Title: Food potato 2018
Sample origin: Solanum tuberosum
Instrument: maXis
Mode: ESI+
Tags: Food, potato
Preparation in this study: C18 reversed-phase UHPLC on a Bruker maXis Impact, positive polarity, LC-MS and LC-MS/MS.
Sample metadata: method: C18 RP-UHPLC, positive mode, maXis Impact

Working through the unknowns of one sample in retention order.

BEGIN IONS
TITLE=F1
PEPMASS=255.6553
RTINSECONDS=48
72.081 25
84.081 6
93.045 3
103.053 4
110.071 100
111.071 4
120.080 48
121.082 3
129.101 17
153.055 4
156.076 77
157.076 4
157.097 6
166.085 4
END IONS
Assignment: Not annotated.

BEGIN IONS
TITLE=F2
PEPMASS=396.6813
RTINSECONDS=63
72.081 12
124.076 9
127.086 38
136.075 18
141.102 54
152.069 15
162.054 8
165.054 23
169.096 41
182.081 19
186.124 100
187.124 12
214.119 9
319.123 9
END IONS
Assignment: By mass alone: 124.076 C7H10NO+, 72.081 C4H10N+.

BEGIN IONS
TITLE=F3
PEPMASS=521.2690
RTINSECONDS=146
120.079 100
121.083 8
165.101 53
183.111 19 C7H13N5O+•
186.089 9
228.132 43
229.117 38 C10H17N2O4+
240.096 13 C10H14N3O4+
242.077 9 C9H12N3O5+
246.142 12
259.106 13 C14H15N2O3+
276.132 36
356.191 9 C15H26N5O5+
357.174 7 C15H25N4O6+
END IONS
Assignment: Ion C24H37N6O7+, likely [M+H]+ of C24H36N6O7; structure open. Likely class: Polypeptides. Estimated probability 0.99.
Candidates for C24H36N6O7 [M+H]+, with the chance of each: CC(C)C(NC(=O)C(CCC(N)=O)NC(=O)C(CCC(N)=O)NC(=O)C(N)Cc1ccccc1)C(=O)O (in silico) (23%); other (77%)
